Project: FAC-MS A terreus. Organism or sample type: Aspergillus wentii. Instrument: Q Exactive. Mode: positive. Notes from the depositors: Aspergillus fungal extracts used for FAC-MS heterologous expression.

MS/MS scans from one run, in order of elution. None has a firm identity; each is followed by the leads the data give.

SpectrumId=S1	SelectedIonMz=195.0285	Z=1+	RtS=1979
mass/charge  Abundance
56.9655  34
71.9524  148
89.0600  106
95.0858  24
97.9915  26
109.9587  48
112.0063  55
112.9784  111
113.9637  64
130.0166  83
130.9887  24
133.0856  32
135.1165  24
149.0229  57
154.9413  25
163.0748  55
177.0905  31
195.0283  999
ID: Not annotated.

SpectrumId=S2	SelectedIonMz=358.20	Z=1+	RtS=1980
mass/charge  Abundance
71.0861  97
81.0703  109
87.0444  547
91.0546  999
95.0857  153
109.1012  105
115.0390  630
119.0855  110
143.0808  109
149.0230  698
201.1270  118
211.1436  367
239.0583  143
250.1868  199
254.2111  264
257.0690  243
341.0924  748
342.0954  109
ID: By mass alone: 119.0855 C9H11+, 115.0390 C5H7O3+, 109.1012 C8H13+, 95.0857 C7H11+, 91.0546 C7H7+. Often a marker: 91.0546 (benzyl or tropylium); isomers are possible.

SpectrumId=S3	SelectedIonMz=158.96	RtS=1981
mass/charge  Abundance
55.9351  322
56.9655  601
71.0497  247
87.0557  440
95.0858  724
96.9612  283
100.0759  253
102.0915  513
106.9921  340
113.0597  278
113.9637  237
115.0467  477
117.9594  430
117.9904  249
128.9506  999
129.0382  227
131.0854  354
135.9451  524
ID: Unknown.

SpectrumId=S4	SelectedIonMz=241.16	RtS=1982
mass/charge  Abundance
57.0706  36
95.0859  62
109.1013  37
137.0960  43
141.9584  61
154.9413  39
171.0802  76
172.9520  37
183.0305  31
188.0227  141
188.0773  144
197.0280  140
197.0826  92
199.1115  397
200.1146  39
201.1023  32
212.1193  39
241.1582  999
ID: By mass alone: 137.0960 C9H13O+, 109.1013 C8H13+.

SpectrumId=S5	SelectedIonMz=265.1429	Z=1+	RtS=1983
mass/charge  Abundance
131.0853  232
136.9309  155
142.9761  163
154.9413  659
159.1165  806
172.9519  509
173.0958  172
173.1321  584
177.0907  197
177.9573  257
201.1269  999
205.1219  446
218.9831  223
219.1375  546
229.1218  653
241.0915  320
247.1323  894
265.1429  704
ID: By mass alone: 173.1321 C13H17+, 159.1165 C12H15+, 131.0853 C10H11+.

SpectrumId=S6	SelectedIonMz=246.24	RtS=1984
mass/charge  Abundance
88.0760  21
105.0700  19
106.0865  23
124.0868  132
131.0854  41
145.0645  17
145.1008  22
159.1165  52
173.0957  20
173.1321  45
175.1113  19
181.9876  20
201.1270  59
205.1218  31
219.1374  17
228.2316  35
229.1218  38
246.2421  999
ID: Not annotated.

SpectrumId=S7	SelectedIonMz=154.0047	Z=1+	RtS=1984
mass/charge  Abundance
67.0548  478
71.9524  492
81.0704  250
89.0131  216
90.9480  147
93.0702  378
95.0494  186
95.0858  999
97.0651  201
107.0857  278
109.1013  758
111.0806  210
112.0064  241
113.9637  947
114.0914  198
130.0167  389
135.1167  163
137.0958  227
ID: No confident match or formula.

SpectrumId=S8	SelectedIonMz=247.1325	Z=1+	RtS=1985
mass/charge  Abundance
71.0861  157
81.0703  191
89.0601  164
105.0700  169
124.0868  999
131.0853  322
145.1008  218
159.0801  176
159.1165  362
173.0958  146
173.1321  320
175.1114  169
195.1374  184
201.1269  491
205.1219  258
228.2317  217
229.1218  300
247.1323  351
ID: By mass alone: 173.1321 C13H17+, 159.1165 C12H15+, 145.1008 C11H13+, 131.0853 C10H11+, 124.0868 C6H10N3+, 105.0700 C8H9+.

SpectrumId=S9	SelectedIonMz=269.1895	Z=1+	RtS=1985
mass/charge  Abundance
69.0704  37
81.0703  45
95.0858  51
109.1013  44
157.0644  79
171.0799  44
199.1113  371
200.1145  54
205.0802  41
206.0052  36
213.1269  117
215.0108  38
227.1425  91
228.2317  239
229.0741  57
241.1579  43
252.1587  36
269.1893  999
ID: By mass alone: 171.0799 C12H11O+, 109.1013 C8H13+, 95.0858 C7H11+.

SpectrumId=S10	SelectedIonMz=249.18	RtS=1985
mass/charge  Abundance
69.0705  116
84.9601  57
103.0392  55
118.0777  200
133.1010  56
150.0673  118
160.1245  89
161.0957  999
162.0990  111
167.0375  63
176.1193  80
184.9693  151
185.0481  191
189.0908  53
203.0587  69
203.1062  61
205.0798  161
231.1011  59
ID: By mass alone: 103.0392 C4H7O3+.

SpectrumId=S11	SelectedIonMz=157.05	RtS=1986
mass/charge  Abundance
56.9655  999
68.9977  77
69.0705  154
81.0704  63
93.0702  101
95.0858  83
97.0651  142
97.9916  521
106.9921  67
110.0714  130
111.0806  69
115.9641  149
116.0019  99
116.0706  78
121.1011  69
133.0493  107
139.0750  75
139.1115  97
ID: By mass alone: 97.0651 C6H9O+.

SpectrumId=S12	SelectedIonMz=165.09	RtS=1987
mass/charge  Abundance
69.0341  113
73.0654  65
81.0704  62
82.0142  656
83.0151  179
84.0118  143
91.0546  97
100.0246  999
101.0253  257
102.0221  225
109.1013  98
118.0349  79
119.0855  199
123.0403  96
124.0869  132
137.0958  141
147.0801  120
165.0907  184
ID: By mass alone: 137.0958 C9H13O+, 124.0869 C6H10N3+, 119.0855 C9H11+, 109.1013 C8H13+, 91.0546 C7H7+.

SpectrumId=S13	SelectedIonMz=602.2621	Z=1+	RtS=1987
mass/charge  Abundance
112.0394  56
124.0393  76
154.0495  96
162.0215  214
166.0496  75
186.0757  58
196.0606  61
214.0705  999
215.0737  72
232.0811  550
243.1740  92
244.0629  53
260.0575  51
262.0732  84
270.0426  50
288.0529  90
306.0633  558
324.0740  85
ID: By mass alone: 154.0495 C7H8NO3+, 124.0393 C6H6NO2+, 112.0394 C5H6NO2+.

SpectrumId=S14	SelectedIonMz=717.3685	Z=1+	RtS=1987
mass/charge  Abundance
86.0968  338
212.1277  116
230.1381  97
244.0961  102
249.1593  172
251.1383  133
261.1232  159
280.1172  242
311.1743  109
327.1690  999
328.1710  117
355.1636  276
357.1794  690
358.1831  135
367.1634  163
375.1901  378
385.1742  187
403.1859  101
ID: Unassigned.

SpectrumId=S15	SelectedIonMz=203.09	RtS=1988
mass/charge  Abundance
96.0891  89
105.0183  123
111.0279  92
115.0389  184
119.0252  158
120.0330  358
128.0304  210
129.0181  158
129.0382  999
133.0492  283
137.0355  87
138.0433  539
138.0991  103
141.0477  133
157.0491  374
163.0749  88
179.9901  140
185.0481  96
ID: By mass alone: 157.0491 C7H9O4+, 133.0492 C5H9O4+, 129.0181 C5H5O4+, 115.0389 C5H7O3+, 105.0183 C3H5O4+.

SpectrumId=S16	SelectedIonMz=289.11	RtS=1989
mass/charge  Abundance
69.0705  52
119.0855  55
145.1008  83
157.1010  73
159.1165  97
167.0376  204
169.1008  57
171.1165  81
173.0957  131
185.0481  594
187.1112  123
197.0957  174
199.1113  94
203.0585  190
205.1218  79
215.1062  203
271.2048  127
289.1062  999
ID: By mass alone: 171.1165 C13H15+, 169.1008 C13H13+, 159.1165 C12H15+, 157.1010 C12H13+, 145.1008 C11H13+, 119.0855 C9H11+.

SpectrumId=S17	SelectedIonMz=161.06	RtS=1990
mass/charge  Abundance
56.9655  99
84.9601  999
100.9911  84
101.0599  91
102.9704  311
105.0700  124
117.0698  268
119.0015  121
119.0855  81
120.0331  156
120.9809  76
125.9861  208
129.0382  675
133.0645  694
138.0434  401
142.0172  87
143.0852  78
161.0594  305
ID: By mass alone: 117.0698 C9H9+, 105.0700 C8H9+.

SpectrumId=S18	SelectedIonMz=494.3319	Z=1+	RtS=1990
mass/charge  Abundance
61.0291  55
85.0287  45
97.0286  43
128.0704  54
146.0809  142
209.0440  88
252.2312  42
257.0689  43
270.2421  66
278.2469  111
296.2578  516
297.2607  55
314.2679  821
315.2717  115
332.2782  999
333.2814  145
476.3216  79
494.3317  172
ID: By mass alone: 146.0809 C6H12NO3+, 128.0704 C6H10NO2+.

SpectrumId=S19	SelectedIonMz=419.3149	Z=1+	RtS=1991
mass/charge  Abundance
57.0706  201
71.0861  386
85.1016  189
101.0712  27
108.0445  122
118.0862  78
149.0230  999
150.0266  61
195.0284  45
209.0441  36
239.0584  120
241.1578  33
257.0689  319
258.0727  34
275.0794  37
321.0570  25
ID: By mass alone: 118.0862 C5H12NO2+, 108.0445 C6H6NO+.

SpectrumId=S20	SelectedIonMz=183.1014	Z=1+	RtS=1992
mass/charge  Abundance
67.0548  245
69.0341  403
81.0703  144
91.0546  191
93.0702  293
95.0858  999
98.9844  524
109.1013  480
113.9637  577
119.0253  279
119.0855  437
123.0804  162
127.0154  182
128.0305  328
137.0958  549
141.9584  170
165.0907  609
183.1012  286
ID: By mass alone: 165.0907 C10H13O2+, 137.0958 C9H13O+, 123.0804 C8H11O+, 119.0855 C9H11+, 109.1013 C8H13+, 95.0858 C7H11+, 93.0702 C7H9+, 91.0546 C7H7+. Often a marker: 91.0546 (benzyl or tropylium); isomers are possible.

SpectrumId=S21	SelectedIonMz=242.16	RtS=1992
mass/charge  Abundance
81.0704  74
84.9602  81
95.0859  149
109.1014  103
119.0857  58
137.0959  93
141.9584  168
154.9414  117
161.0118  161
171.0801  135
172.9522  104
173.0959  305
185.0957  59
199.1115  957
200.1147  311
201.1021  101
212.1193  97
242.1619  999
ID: No confident match or formula.

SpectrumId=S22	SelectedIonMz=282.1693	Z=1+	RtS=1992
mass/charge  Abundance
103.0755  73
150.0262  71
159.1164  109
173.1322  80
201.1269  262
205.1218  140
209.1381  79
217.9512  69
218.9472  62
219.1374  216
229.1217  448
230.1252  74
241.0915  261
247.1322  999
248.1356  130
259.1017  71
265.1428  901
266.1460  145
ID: By mass alone: 173.1322 C13H17+, 159.1164 C12H15+, 103.0755 C5H11O2+.

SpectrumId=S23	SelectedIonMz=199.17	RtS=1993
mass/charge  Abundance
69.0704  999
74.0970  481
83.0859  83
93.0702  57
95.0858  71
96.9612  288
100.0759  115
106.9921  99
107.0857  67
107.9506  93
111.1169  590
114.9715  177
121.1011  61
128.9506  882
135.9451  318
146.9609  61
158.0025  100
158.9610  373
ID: By mass alone: 111.1169 C8H15+, 95.0858 C7H11+.

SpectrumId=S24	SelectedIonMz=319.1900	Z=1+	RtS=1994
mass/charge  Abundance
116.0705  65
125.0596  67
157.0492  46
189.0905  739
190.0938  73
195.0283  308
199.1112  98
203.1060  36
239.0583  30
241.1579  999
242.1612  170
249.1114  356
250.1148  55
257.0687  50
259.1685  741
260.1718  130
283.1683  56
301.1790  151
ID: By mass alone: 125.0596 C7H9O2+, 116.0705 C5H10NO2+.

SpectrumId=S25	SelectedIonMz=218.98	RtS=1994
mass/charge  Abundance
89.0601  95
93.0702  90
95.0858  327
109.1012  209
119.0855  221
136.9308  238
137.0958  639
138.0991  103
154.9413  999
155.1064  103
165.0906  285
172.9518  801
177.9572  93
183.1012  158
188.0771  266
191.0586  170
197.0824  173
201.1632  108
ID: Unassigned.
